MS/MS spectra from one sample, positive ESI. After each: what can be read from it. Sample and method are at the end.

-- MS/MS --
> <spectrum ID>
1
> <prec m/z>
505.3382
97.0648|725 <C6H9O+>, 107.0832|409, 111.1204|302, 135.1168|1683 <C10H15+>, 153.1278|10000 <C10H17O+>
154.1313|1384, 171.1376|5356 <C10H19O2+>, 172.1395|437
Annotation: [M+H]+ of C26H48O9; probably Rha-C10-C10, CCCCCCCC(CC(=O)O)OC(=O)CC(CCCCCCC)OC1OC(C)C(O)C(O)C1O or a near isomer. Estimated probability 0.78. Observed at 319 s.
Candidates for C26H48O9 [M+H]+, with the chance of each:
  Rha-C10-C10, CCCCCCCC(CC(=O)O)OC(=O)CC(CCCCCCC)OC1OC(C)C(O)C(O)C1O: 0.78
  not listed: 0.22

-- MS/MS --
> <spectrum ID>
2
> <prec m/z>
701.4114
169.0448|376, 211.1334|1350 <C12H19O3+>, 239.1593|566 <C12H24NaO3+>, 315.1064|7002, 316.1039|829
333.1117|852, 335.1346|263, 357.1849|680, 385.2207|349, 409.2927|6885
410.2945|1490, 411.2956|385, 503.2475|2279, 504.2523|394, 531.2765|508
555.3477|1440 <C28H52NaO9+>, 556.3539|743, 701.4095|10000 <C34H62NaO13+ (precursor)>
Annotation: [M+Na]+ of C34H62O13; a weak lead is CCCCCCCCCC(CC(=O)O)OC(=O)CC(CCCCCCC)OC1OC(C)C(O)C(O)C1OC1OC(C)C(O)C(O)C1O or something close to it. Estimated probability 0.52. Observed at 324 s.
Candidates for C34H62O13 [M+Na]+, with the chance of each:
  CCCCCCCCCC(CC(=O)O)OC(=O)CC(CCCCCCC)OC1OC(C)C(O)C(O)C1OC1OC(C)C(O)C(O)C1O: 0.38
  not listed: 0.62

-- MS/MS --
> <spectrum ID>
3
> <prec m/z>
679.4289
97.1017|824 <C7H13+>, 111.0418|751, 121.0981|797, 129.0563|1016 <C6H9O3+>, 135.1170|3142 <C10H15+>
136.1226|742, 153.0540|742 <C8H9O3+>, 153.1282|9185 <C10H17O+>, 163.1476|5942 <C12H19+>, 171.1371|10000 <C10H19O2+>
172.1408|1556, 181.1591|8369 <C12H21O+>, 182.1629|952, 189.1512|769, 199.1700|9897 <C12H23O2+>
200.1719|1089, 239.0913|1538 <C12H15O5+>, 275.1127|1401 <C12H19O7+>
Annotation: [M+H]+ of C34H62O13; a weak lead is CCCCCCCCCC(CC(=O)OC(CCCCCCC)CC(=O)O)OC1OC(C)C(O)C(O)C1OC1OC(C)C(O)C(O)C1O or something close to it. Estimated probability 0.52. Observed at 325 s.
Candidates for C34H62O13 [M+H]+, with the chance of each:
  CCCCCCCCCC(CC(=O)OC(CCCCCCC)CC(=O)O)OC1OC(C)C(O)C(O)C1OC1OC(C)C(O)C(O)C1O: 0.17
  CCCCCCCCCC(CC(=O)O)OC(=O)CC(CCCCCCC)OC1OC(C)C(O)C(O)C1OC1OC(C)C(O)C(O)C1O: 0.14
  not listed: 0.69

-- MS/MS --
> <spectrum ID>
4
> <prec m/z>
440.4109
102.0948|1678, 175.0621|935, 184.1681|695 <C11H22NO+>, 230.1151|863, 239.2253|720
245.9565|959, 283.2679|5947, 284.2644|1295, 300.2992|1223, 301.2897|1343
340.3231|10000 <C21H42NO2+>, 341.3188|1415 <C25H41+>, 342.2440|671, 362.2693|695, 363.1798|600
381.9041|792, 384.3495|815 <C23H46NO3+>, 440.4092|2062 <C27H54NO3+ (precursor)>
Annotation: Ion C27H54NO3+, likely [M+H]+ of C27H53NO3; structure open. This scan alone may not settle the call. Estimated probability 0.81. Observed at 331 s.
Candidates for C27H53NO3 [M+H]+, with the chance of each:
  CCCCCCCCCCCCCCCC(=O)OCCN1C(C)(C)CC(O)CC1(C)C (in silico): 0.18
  not listed: 0.82

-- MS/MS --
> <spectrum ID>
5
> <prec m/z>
531.3582
95.0852|1356 <C7H11+>, 101.0603|932 <C5H9O2+>, 111.1143|3108, 135.1169|3757 <C10H15+>, 136.1224|904
137.1321|5791 <C10H17+>, 138.1334|1102, 153.1281|10000 <C10H17O+>, 154.1335|2231, 155.1463|1271
161.1301|4463, 163.1508|1074, 163.8611|961, 171.1397|3982 <C10H19O2+>, 179.1420|2373 <C12H19O+>
180.1416|904, 181.1633|3843, 199.1720|2910
Annotation: Ion C28H51O9+, likely [M+H]+ of C28H50O9; structure open. Estimated probability 0.90. Observed at 337 s.
Candidates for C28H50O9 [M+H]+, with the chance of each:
  CCCCCCC=CCC(CC(=O)OC(CCCCCCC)CC(=O)O)OC1OC(C)C(O)C(O)C1O: 0.30
  CCCCCCC=CCC(CC(=O)O)OC(=O)CC(CCCCCCC)OC1OC(C)C(O)C(O)C1O (in silico): 0.05
  not listed: 0.65

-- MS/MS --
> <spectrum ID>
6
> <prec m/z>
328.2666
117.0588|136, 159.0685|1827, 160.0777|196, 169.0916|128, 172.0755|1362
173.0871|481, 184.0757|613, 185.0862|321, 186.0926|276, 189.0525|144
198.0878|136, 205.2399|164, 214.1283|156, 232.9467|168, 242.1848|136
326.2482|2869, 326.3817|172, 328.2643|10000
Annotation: Best ion formula, uncertain: C22H34NO+. Observed at 339 s.

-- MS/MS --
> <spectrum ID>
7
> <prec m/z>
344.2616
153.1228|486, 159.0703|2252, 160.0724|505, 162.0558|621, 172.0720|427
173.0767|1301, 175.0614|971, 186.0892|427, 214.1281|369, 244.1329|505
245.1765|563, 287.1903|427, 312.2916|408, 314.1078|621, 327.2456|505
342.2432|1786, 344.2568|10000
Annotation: Best ion formula, uncertain: C22H34NO2+. This scan alone may not settle the call. Observed at 342 s.

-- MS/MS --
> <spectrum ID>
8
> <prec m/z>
555.3528
169.0521|518, 187.0587|518, 211.1315|1317, 212.1386|280, 239.1623|1425
240.1706|322, 270.1882|352, 305.1359|232, 357.1881|3813, 358.1898|1007
385.2202|1884, 407.1084|256, 409.2930|5303 <C22H42NaO5+>, 410.2939|1394, 411.2051|363
413.2155|375 <C19H34NaO8+>, 451.3074|322, 555.3533|10000 <C28H52NaO9+ (precursor)>
Annotation: [M+Na]+ of C28H52O9; a weak lead is CCCCCCCCCC(CC(=O)O)OC(=O)CC(CCCCCCC)OC1OC(C)C(O)C(O)C1O or something close to it. This scan alone may not settle the call. Estimated probability 0.50. Observed at 345 s.
Candidates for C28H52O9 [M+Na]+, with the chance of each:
  CCCCCCCCCC(CC(=O)O)OC(=O)CC(CCCCCCC)OC1OC(C)C(O)C(O)C1O: 0.32
  CCCCCCCCCC(CC(=O)OC(CCCCCCC)CC(=O)O)OC1OC(C)C(O)C(O)C1O: 0.08
  not listed: 0.60

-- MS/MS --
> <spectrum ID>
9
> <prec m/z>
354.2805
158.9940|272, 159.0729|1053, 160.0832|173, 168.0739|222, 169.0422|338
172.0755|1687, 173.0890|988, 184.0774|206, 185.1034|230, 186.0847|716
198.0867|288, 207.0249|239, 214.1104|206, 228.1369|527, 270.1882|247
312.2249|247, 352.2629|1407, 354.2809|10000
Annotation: Best ion formula, uncertain: C24H36NO+. This scan alone may not settle the call. Observed at 345 s.

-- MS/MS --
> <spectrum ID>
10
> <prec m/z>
533.3696
81.0680|653 <C6H9+>, 93.0694|610 <C7H9+>, 95.0839|1168 <C7H11+>, 97.0668|807, 101.0603|576 <C5H9O2+>
111.1168|1306 <C8H15+>, 121.1001|919 <C9H13+>, 123.1146|550, 135.1165|3015 <C10H15+>, 153.1276|10000 <C10H17O+>
154.1319|773, 163.1480|6108 <C12H19+>, 164.1501|687, 171.1368|4407 <C10H19O2+>, 181.1581|7803 <C12H21O+>
182.1676|1272, 199.1693|3281 <C12H23O2+>, 200.1737|627
Annotation: [M+H]+ of C28H52O9; a weak lead is CCCCCCCCCC(CC(=O)OC(CCCCCCC)CC(=O)O)OC1OC(C)C(O)C(O)C1O or something close to it. Estimated probability 0.52. Observed at 349 s.
Candidates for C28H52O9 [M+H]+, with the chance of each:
  CCCCCCCCCC(CC(=O)OC(CCCCCCC)CC(=O)O)OC1OC(C)C(O)C(O)C1O: 0.26
  CCCCCCCCCC(CC(=O)O)OC(=O)CC(CCCCCCC)OC1OC(C)C(O)C(O)C1O: 0.18
  not listed: 0.56

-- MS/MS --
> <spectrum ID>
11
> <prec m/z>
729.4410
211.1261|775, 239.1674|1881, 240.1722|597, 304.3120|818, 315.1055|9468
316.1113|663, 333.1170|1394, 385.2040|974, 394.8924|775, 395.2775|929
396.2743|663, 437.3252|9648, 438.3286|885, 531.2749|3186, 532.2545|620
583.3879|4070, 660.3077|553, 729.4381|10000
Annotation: Ion C36H66NaO13+, likely [M+Na]+ of C36H66O13; structure open. Estimated probability 0.84. Observed at 356 s.
Candidates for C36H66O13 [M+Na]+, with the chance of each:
  CCCCCCCCCC(CC(=O)O)OC(=O)CC(CCCCCCCCC)OC1OC(C)C(O)C(O)C1OC1OC(C)C(O)C(O)C1O: 0.48
  not listed: 0.52

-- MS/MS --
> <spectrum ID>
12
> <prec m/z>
468.4424
102.0923|1835 <C5H12NO+>, 123.1215|482, 159.0660|848, 197.9545|596, 233.0634|573
280.0945|504, 300.2556|482 <C17H34NO3+>, 311.3004|4519, 312.2883|2568 <C19H38NO2+>, 328.3235|2432 <C20H42NO2+>
329.3260|711, 333.2929|619, 368.3543|10000 <C23H46NO2+>, 369.3525|4954 <C27H45+>, 394.3695|963 <C25H48NO2+>
395.3646|895, 412.3754|642 <C25H50NO3+>, 466.5317|551
Annotation: [M+H]+ of C29H57NO3; a weak lead is CCCCCCCCCCCCCCCCCC(=O)OCCN1C(C)(C)CC(O)CC1(C)C or something close to it. This scan alone may not settle the call. Estimated probability 0.61. Observed at 360 s.
Candidates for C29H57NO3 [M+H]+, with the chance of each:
  CCCCCCCCCCCCCCCCCC(=O)OCCN1C(C)(C)CC(O)CC1(C)C: 0.61
  not listed: 0.39

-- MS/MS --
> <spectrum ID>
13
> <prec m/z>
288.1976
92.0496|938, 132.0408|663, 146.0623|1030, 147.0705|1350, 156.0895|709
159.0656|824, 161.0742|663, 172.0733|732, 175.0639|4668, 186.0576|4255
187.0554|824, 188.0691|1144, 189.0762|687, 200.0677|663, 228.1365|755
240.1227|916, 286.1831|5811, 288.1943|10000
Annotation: Reads as magnesium adduct ion (MgC14H29N2ONa+). Estimated probability 0.58. Observed at 366 s.

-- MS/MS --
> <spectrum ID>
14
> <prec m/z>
637.3079
83.0485|467 <C5H7O+>, 147.1175|809 <C11H15+>, 161.1293|374, 169.0724|459, 239.0537|701
295.1112|506, 313.1315|327, 337.0248|5454, 355.0335|327, 393.0864|3945 <C15H23O8P2+>
394.0969|451, 469.1129|646 <C21H27O8P2+>, 525.1782|3440 <C25H35O8P2+>, 526.1816|1035, 581.2445|10000 <C29H43O8P2+>
582.2462|2078, 583.2485|599, 637.3082|1635 <C33H51O8P2+ (precursor)>
Annotation: Best ion formula, uncertain: C33H51O8P2+. Estimated probability 0.58. Observed at 376 s.
Candidates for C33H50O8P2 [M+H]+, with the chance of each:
  CC(C)(C)c1ccc(OP2(=O)OCC3(CO2)COP(=O)(Oc2ccc(C(C)(C)C)cc2C(C)(C)C)OC3)c(C(C)(C)C)c1: 0.47
  not listed: 0.53

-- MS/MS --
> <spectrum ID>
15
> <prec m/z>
583.3844
102.0881|906, 211.1348|1648 <C12H19O3+>, 239.1611|4834 <C12H24NaO3+>, 288.1853|1373, 302.2182|1621
311.2896|1044, 312.3194|1016, 357.1850|1126 <C16H30NaO7+>, 368.3489|4285, 369.3438|1456
385.2143|6016, 386.2190|1292, 413.2451|1483, 437.3273|5410, 438.3274|2500
488.4405|1263, 547.9525|1044, 583.3822|10000 <C30H56NaO9+ (precursor)>
Annotation: Ion C30H56NaO9+, likely [M+Na]+ of C30H56O9; structure open. This scan alone may not settle the call. Estimated probability 0.90. Observed at 383 s.
Candidates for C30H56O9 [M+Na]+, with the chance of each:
  CCCCCCCCCC(CC(=O)O)OC(=O)CC(CCCCCCCCC)OC1OC(C)C(O)C(O)C1O: 0.45
  not listed: 0.55

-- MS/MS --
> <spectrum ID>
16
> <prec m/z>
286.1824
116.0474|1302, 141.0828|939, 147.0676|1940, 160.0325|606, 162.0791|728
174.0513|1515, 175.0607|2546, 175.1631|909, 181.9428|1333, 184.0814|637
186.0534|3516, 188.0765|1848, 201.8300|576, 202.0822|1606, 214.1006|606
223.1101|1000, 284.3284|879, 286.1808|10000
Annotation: Best ion formula, uncertain: C18H24NO2+. This scan alone may not settle the call. Observed at 385 s.

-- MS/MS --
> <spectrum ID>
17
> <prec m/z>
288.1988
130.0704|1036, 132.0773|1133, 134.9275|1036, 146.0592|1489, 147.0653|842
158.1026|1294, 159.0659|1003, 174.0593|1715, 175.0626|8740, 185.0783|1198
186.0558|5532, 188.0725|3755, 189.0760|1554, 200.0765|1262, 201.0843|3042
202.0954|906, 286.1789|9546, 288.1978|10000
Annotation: Best ion formula, uncertain: C18H26NO2+. This scan alone may not settle the call. Observed at 410 s.

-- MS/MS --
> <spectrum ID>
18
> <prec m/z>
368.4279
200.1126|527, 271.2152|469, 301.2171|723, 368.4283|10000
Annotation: Best ion formula, uncertain: C25H54N+. This scan alone may not settle the call. Observed at 410 s.

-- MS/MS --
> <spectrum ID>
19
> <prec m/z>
316.1226
107.0477|1696, 123.0787|1497, 146.0594|1497 <C9H8NO+>, 156.0115|1147, 163.1126|1521 <C11H15O+>
175.0630|1547 <C7H12ClN2O+>, 176.0601|1097 <C6H11ClN3O+>, 197.0820|1696 <C10H14ClN2+>, 207.0697|1022 <C11H12ClN2+>, 233.0497|1197 <C12H10ClN2O+>
258.0566|948, 260.0573|10000 <C13H11ClN3O+>, 261.0714|1372, 262.0570|3093, 300.2214|1022
301.2414|948, 314.2116|3916, 316.1207|5410 <C17H19ClN3O+ (precursor)>
Annotation: [M+H]+ of C17H18ClN3O; best candidate, uncertain: Bumetrizole, Cc1cc(-n2nc3ccc(Cl)cc3n2)c(O)c(C(C)(C)C)c1. Estimated probability 0.58. Observed at 414 s.
Candidates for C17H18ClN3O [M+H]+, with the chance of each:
  Bumetrizole, Cc1cc(-n2nc3ccc(Cl)cc3n2)c(O)c(C(C)(C)C)c1: 0.58
  not listed: 0.42

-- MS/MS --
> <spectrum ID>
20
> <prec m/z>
385.2488
102.0108|2874, 103.0120|307, 118.9717|729 <C2H3N2S2+>, 160.9939|5845, 273.1193|10000 <C11H21N4S2+>
274.1244|704, 275.1136|409, 385.2433|3184 <C19H37N4S2+ (precursor)>
Annotation: Ion C19H37N4S2+, likely [M+H]+ of C19H36N4S2; structure open. Estimated probability 0.71. Observed at 430 s.
Candidates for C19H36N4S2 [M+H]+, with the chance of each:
  6-(dioctylamino)-1H-1,3,5-triazine-2,4-dithione, CCCCCCCCN(CCCCCCCC)c1nc(=S)[nH]c(=S)[nH]1: 0.10
  6-[bis(2-ethylhexyl)amino]-1H-1,3,5-triazine-2,4-dithione, CCCCC(CC)CN(CC(CC)CCCC)c1nc(=S)[nH]c(=S)[nH]1: 0.06
  not listed: 0.84

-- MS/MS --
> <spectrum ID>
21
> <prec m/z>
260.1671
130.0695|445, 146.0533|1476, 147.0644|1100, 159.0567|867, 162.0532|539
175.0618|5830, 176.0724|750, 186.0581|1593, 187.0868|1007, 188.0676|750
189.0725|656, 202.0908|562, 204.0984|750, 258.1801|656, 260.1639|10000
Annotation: Best ion formula, uncertain: C16H22NO2+. This scan alone may not settle the call. Observed at 431 s.

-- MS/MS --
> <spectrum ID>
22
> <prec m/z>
286.1831
129.0411|599, 146.0660|805, 147.0680|1489, 149.0753|685, 159.0671|993
174.0566|753 <C10H8NO2+>, 175.0620|3613, 176.0679|719, 184.0718|634, 186.0563|5259 <C11H8NO2+>
187.0640|770, 188.0752|2654, 189.0828|925, 200.0663|1284, 201.0770|1165
209.1408|531, 226.0918|462, 286.1822|10000 <C18H24NO2+ (precursor)>
Annotation: Ion C18H24NO2+, likely [M+H]+ of C18H23NO2; structure open. Estimated probability 0.75. Observed at 437 s.
Candidates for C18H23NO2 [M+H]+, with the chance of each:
  1-hydroxy-2-(non-1-en-1-yl)quinolin-4-one, CCCCCCCC=Cc1cc(=O)c2ccccc2n1O: 0.38
  not listed: 0.62

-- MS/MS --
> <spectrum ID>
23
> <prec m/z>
663.4562
251.0349|536, 286.1774|428, 327.0775|790, 378.7350|468, 383.1483|3708
384.1406|1031, 439.2020|6143 <C26H32O4P+>, 440.2076|923, 495.2707|10000 <C30H40O4P+>, 496.2750|2316
497.2835|683 <C30H42O4P+>, 551.3341|9839 <C34H48O4P+>, 552.3454|1727, 553.3246|683, 576.9479|549
607.3918|4109 <C38H56O4P+>, 608.3946|1687, 663.4570|562 <C42H64O4P+ (precursor)>
Annotation: Likely Tris(2,4-di-tert-butylphenyl)phosphate, CC(C)(C)c1ccc(OP(=O)(Oc2ccc(C(C)(C)C)cc2C(C)(C)C)Oc2ccc(C(C)(C)C)cc2C(C)(C)C)c(C(C)(C)C)c1 (C42H63O4P, [M+H]+). Estimated probability 0.80. Observed at 443 s.
Candidates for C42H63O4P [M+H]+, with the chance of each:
  Tris(2,4-di-tert-butylphenyl)phosphate, CC(C)(C)c1ccc(OP(=O)(Oc2ccc(C(C)(C)C)cc2C(C)(C)C)Oc2ccc(C(C)(C)C)cc2C(C)(C)C)c(C(C)(C)C)c1: 0.80
  not listed: 0.20

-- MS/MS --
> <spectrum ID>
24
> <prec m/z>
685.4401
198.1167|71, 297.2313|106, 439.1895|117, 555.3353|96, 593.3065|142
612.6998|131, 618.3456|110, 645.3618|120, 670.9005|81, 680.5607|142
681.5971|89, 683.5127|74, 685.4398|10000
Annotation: Best ion formula, uncertain: C42H63NaO4P+. Another ion of the same compound would help confirm this. Observed at 449 s.

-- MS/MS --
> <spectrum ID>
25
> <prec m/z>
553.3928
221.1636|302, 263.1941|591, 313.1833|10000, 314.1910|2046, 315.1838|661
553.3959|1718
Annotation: Best ion formula, uncertain: C30H58NaO5S+. Estimated probability 0.71. Observed at 461 s.
Candidates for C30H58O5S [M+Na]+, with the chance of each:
  Didodecyl 3,3'-sulphinylbispropionate, CCCCCCCCCCCCOC(=O)CC[S+]([O-])CCC(=O)OCCCCCCCCCCCC: 0.37
  not listed: 0.63

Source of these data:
Source: Pseudomonas aeruginosa
Instrument: microTOF LC
Study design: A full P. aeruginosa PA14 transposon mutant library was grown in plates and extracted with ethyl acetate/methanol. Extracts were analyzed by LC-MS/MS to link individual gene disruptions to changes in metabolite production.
Strain: PA14
Genotype: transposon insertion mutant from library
Extract: ethyl acetate/methanol
Data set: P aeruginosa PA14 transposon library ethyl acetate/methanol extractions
